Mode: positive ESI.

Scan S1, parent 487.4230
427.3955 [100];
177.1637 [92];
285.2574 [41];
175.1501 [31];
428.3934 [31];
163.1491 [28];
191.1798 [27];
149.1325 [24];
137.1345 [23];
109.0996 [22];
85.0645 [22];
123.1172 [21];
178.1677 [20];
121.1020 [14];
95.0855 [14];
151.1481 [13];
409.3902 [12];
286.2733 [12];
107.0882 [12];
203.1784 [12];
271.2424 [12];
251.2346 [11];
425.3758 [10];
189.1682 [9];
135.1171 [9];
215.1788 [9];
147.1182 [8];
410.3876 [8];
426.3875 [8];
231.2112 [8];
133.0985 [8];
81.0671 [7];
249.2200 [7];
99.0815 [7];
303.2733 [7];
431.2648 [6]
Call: Fragments with one fitting formula: 163.1491 C12H19+, 135.1171 C10H15+, 123.1172 C9H15+, 121.1020 C9H13+. Candidate ion formulas, none certain: C31H55N2O2+ 0.11. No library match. Retention 864 s.

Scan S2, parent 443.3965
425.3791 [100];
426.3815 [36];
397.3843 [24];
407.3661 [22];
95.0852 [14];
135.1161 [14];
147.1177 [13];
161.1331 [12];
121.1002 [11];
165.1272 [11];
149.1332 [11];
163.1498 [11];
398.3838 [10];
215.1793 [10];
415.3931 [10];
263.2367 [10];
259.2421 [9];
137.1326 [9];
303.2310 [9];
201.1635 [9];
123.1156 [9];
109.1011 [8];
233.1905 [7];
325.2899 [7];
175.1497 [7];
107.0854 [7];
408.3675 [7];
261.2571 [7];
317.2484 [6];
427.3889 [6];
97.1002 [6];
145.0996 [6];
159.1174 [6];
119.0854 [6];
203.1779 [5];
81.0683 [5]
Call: Fragments with one fitting formula: 97.1002 C7H13+. No formula scored well. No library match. Retention 861 s.

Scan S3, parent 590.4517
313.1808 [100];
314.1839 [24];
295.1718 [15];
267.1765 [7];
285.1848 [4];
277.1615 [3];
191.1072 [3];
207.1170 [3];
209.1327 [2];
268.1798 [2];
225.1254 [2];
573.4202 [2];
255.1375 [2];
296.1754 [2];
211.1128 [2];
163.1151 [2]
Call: Candidate ion formulas, none certain: C34H60N3O5+ 0.19; C32H64NO6S+ 0.08. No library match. Retention 867 s.

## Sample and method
Source: Euphorbia horrida
Acquired on: Maxis II q-TOF
Preparation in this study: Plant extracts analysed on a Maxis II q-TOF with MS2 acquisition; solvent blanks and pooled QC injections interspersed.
Data set: Various plant parts
